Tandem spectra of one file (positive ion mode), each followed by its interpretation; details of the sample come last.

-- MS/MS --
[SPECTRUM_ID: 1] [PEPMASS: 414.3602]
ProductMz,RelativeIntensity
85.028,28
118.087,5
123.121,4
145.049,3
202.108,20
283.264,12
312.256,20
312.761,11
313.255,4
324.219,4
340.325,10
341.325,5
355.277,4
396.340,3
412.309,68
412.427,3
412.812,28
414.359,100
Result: Best ion formula, uncertain: C24H48NO4+. It comes off at 8.7 min.

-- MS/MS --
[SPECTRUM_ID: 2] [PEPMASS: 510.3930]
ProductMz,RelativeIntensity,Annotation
86.097,3,C5H12N+
104.107,31,C5H14NO+
105.109,1,
125.001,9,C2H6O4P+
142.028,9,
147.119,1,C11H15+
163.151,1,
166.065,2,
181.027,2,C5H10O5P+
184.075,22,C5H15NO4P+
185.081,1,
237.091,1,
240.104,1,
341.308,1,C21H41O3+
367.339,3,
508.376,18,
508.481,1,
510.393,100,precursor
Result: Ion C26H57NO6P+, likely [M+H]+ of C26H56NO6P; structure open. Class: Glycerophospholipids. Confidence 0.95. It comes off at 8.7 min.

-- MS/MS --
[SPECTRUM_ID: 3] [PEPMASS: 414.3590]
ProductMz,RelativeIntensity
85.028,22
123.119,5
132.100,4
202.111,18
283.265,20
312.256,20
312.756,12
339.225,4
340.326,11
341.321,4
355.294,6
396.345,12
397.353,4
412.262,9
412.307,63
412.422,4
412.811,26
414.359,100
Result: Best ion formula, uncertain: C24H48NO4+. It comes off at 8.7 min.

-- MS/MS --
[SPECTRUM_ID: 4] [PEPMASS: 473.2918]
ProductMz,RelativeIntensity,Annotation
85.029,11,C4H5O2+
95.084,10,
121.102,16,C9H13+
123.119,11,C9H15+
135.119,14,C10H15+
137.060,11,C8H9O2+
149.135,7,C11H17+
183.068,100,C9H11O4+
184.076,10,
207.104,13,C12H15O3+
217.092,9,
221.081,7,C12H13O4+
291.235,30,C19H31O2+
455.282,30,C28H39O5+
456.277,8,
470.385,38,
471.390,43,
473.292,33,precursor
Result: Best ion formula, uncertain: C28H41O6+. Confidence 0.81. It comes off at 9.0 min.

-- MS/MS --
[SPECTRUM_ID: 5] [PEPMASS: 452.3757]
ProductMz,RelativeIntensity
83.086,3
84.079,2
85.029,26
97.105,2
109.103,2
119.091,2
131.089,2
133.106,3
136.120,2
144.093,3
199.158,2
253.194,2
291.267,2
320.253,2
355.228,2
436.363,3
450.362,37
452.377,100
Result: Best ion formula, uncertain: C27H50NO4+. It comes off at 8.9 min.

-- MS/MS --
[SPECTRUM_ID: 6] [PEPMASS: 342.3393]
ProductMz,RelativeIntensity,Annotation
85.100,6,C6H13+
102.090,3,
123.119,10,C9H15+
258.175,7,
283.266,100,C18H35O2+
284.269,12,
285.274,3,
340.287,35,
340.788,25,
342.339,85,precursor
Result: Tentatively hexadecanoylcholine, CCCCCCCCCCCCCCCC(=O)OCC[N+](C)(C)C or a related isomer (C21H44NO2, [M]+). Confidence 0.68. It comes off at 8.9 min.
Structure candidates for C21H44NO2 [M]+, most likely first: hexadecanoylcholine, CCCCCCCCCCCCCCCC(=O)OCC[N+](C)(C)C: 0.68 | not listed: 0.32

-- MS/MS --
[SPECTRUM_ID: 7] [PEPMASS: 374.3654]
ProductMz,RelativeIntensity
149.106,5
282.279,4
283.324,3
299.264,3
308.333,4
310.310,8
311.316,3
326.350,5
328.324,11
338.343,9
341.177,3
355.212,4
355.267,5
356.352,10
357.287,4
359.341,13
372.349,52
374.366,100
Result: Ranked ion formulas (unconfirmed): C22H48NO3+, score 0.88. Top candidate: [M+H]+ of C22H47NO3. Assuming C22H48NO3+: main product ions: 356.352 C22H46NO2+, 338.343 C22H44NO+, 328.324 C20H42NO2+, 310.310 C20H40NO+, 308.333 C21H42N+. Losses from the precursor: 2 H2O to 338.343, C2H6O to 328.324. It comes off at 8.9 min.

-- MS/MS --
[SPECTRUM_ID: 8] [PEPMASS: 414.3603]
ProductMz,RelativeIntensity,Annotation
85.028,36,C4H5O2+
123.113,3,
130.049,3,C5H8NO3+
144.108,3,
148.060,4,
173.097,3,C12H13O+
202.110,4,C9H16NO4+
277.221,3,
284.271,3,
312.254,9,C18H34NO3+
312.760,4,
340.321,3,C21H42NO2+
355.288,5,C21H39O4+
396.361,4,
412.309,25,
412.426,4,
412.806,11,
414.361,100,precursor
Result: Best ion formula, uncertain: C24H48NO4+. Confidence 0.58. It comes off at 8.9 min.

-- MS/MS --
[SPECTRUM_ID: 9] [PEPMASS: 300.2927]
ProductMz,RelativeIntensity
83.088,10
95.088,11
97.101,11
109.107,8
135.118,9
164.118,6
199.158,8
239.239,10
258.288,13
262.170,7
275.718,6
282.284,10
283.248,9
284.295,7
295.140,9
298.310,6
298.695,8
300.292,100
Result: Best ion formula, uncertain: C18H38NO2+. It comes off at 9.0 min.

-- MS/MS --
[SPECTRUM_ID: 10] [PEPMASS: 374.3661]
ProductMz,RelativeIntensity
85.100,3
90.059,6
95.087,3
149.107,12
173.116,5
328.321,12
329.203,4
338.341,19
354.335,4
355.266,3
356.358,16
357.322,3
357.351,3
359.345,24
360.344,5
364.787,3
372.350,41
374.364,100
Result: Ranked ion formulas (unconfirmed): C22H48NO3+, score 0.75. Top candidate: [M+H]+ of C22H47NO3. Assuming C22H48NO3+: fragment formulas: 356.358 C22H46NO2+, 338.341 C22H44NO+, 328.321 C20H42NO2+, 95.087 C7H11+, 85.100 C6H13+. Losses from the precursor: H2O to 356.358. It comes off at 8.9 min.

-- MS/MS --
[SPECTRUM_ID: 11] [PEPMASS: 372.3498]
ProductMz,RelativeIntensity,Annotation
81.070,5,C6H9+
88.075,5,C4H10NO+
121.100,3,
123.116,3,C9H15+
292.297,3,
302.900,4,
303.236,3,
310.312,34,C20H40NO+
311.879,3,
328.324,41,C20H42NO2+
329.326,7,
338.356,3,
341.324,3,
354.345,5,
365.126,3,
369.948,4,
370.356,4,
372.349,100,precursor
Result: Best ion formula, uncertain: C22H46NO3+. Confidence 0.83. It comes off at 8.8 min.

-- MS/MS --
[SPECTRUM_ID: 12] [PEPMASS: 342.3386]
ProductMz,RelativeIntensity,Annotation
95.085,4,C7H11+
123.118,4,C9H15+
258.171,5,
283.265,100,C18H35O2+
284.268,21,
340.287,18,
340.323,4,
340.788,12,
342.338,58,precursor
Result: [M]+ of C21H44NO2; probably hexadecanoylcholine, CCCCCCCCCCCCCCCC(=O)OCC[N+](C)(C)C or a near isomer. Class: Organonitrogen compounds. Confidence 0.70. It comes off at 8.9 min.
Structure candidates for C21H44NO2 [M]+, most likely first: hexadecanoylcholine, CCCCCCCCCCCCCCCC(=O)OCC[N+](C)(C)C: 0.70 | not listed: 0.30

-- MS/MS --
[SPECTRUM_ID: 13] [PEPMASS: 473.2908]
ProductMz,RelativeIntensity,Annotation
85.029,12,C4H5O2+
107.089,14,
109.103,22,C8H13+
113.062,14,C6H9O2+
121.103,15,C9H13+
183.068,100,C9H11O4+
184.072,23,
193.166,15,
205.062,13,
223.100,18,C12H15O4+
231.109,12,
237.114,17,C13H17O4+
291.236,44,C19H31O2+
455.280,64,C28H39O5+
456.289,15,
470.389,52,
471.389,47,
473.286,27,
Result: Best ion formula, uncertain: C28H41O6+. This scan alone may not settle the call. Confidence 0.79. It comes off at 9.0 min.

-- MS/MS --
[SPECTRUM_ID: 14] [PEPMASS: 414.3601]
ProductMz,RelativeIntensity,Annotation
85.029,26,C4H5O2+
118.087,11,C5H12NO2+
123.117,7,C9H15+
145.052,5,C6H9O4+
202.109,17,C9H16NO4+
277.222,4,
283.264,8,C18H35O2+
312.258,9,C18H34NO3+
337.208,5,
340.324,15,C21H42NO2+
341.333,5,
355.224,4,
355.287,6,C21H39O4+
373.233,4,
396.348,4,C24H46NO3+
412.310,51,
412.808,25,
414.361,100,precursor
Result: Best ion formula, uncertain: C24H48NO4+. Confidence 0.58. It comes off at 8.8 min.

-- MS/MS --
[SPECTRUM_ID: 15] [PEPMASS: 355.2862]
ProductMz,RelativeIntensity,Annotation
81.070,22,C6H9+
95.089,14,
121.107,15,
133.099,12,
147.117,23,C11H15+
161.134,13,C12H17+
165.165,11,C12H21+
175.150,10,C13H19+
176.155,12,
245.228,51,C18H29+
263.237,100,C18H31O+
264.245,26,
337.274,69,C21H37O3+
338.279,10,
353.181,12,
353.276,13,
353.312,19,
355.282,27,
Result: A weak lead: MG 18:2, C21H38O4, [M+H]+. Confidence 0.58. It comes off at 9.0 min.

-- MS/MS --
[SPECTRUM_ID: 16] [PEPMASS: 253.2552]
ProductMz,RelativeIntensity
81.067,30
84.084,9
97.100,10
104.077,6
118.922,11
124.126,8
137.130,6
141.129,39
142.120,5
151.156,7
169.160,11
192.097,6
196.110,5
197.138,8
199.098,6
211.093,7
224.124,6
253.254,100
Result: No annotation. It comes off at 8.8 min.

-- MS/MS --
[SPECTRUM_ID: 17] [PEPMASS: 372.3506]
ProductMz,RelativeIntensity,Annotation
85.102,6,C6H13+
123.121,8,
137.135,6,C10H17+
143.056,6,
202.111,6,
215.182,7,
292.306,8,C20H38N+
298.312,6,C19H40NO+
310.315,26,C20H40NO+
311.317,7,
312.256,7,
328.322,53,C20H42NO2+
329.331,7,
335.300,7,
338.344,6,
356.356,5,
369.934,6,
372.350,100,precursor
Result: Best ion formula, uncertain: C22H46NO3+. Confidence 0.57. It comes off at 8.8 min.

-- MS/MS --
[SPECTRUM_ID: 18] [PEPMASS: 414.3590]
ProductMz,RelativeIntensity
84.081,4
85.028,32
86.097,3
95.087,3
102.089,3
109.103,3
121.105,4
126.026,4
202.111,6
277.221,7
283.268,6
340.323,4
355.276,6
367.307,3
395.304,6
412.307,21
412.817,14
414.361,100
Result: Best ion formula, uncertain: C24H48NO4+. It comes off at 8.9 min.

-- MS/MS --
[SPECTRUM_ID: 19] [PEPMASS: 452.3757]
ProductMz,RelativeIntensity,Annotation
85.028,19,C4H5O2+
85.083,1,
86.031,2,
95.088,1,
97.104,1,
107.086,1,C8H11+
119.086,1,C9H11+
123.120,1,
125.141,1,
144.104,2,C7H14NO2+
147.123,1,
291.275,1,
355.212,1,
391.305,2,
434.338,1,
450.306,2,
450.363,16,
452.375,100,precursor
Result: Best ion formula, uncertain: C27H50NO4+. Class: Fatty Acyls. Confidence 0.84. It comes off at 8.9 min.

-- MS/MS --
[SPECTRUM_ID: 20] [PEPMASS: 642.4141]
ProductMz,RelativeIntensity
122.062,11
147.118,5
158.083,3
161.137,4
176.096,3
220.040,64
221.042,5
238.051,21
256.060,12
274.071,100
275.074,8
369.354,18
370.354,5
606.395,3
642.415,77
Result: Ranked ion formulas (unconfirmed): C36H56N3O7+, score 0.15. It comes off at 8.9 min.

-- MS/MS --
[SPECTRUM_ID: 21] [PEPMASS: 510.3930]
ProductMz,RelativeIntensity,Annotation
86.097,3,C5H12N+
104.107,33,C5H14NO+
105.110,1,
125.001,5,C2H6O4P+
142.027,7,C2H9NO4P+
161.134,1,
166.063,1,C5H13NO3P+
184.076,19,
237.091,1,
341.305,1,
367.335,3,
508.378,15,
510.394,100,precursor
Result: Ion C26H57NO6P+, likely [M+H]+ of C26H56NO6P; structure open. Confidence 0.96. It comes off at 8.7 min.

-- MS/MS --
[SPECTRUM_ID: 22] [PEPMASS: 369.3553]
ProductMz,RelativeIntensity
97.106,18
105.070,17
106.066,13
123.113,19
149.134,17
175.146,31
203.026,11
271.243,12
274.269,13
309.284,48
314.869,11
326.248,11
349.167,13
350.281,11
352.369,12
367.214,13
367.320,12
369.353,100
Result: Best ion formula, uncertain: C27H45+. This scan alone may not settle the call. It comes off at 9.0 min.

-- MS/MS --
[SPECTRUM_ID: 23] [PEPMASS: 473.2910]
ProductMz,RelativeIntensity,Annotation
95.085,15,C7H11+
168.045,9,
172.170,9,
183.067,100,C9H11O4+
184.073,8,
187.079,8,
195.066,8,C10H11O4+
197.086,8,
217.092,8,
223.098,9,C12H15O4+
237.198,9,
249.111,8,C14H17O4+
291.237,22,C19H31O2+
455.277,24,
470.389,38,
471.310,9,
471.393,22,
473.292,17,precursor
Result: Best ion formula, uncertain: C28H41O6+. This scan alone may not settle the call. Confidence 0.79. It comes off at 9.0 min.

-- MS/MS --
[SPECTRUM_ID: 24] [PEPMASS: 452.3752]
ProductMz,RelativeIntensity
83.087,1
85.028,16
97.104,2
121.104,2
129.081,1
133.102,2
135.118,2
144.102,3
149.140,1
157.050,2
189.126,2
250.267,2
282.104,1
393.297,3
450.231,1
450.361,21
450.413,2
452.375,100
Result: Best ion formula, uncertain: C27H50NO4+. It comes off at 8.9 min.

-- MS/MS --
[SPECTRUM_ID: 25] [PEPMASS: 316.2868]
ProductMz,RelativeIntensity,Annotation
81.070,11,C6H9+
83.084,5,C6H11+
95.086,5,C7H11+
97.100,9,
141.132,21,
169.168,7,
184.185,5,
189.155,5,
235.242,5,C17H31+
253.254,10,C17H33O+
263.243,8,
285.920,5,
299.261,100,C18H35O3+
300.267,21,
301.291,5,
309.730,5,
310.230,6,
314.308,6,
Result: Ion formula C18H38NO3+; adduct and structure open. This scan alone may not settle the call. Confidence 0.93. It comes off at 8.8 min.
Structure candidates for C18H34O3 [M+NH4]+, most likely first: FA 18:1+1O, CCCCCCCCC1OC1CCCCCCCC(=O)O: 0.27 | 12-Oxooctadecanoic acid, CCCCCCC(=O)CCCCCCCCCCC(=O)O: 0.08 | 10-Oxooctadecanoic acid, CCCCCCCCC(=O)CCCCCCCCC(=O)O: 0.06 | 9-Oxooctadecanoic acid, CCCCCCCCCC(=O)CCCCCCCC(=O)O: 0.03 | 6-keto stearic acid, CCCCCCCCCCCCC(=O)CCCCC(=O)O: 0.03 | not listed: 0.53

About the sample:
Source: Mus musculus
MS platform: maXis
Preparation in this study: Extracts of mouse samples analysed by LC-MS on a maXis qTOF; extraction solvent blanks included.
Genotype: Cd8a knockout
Model: MUP-uPA
Dataset: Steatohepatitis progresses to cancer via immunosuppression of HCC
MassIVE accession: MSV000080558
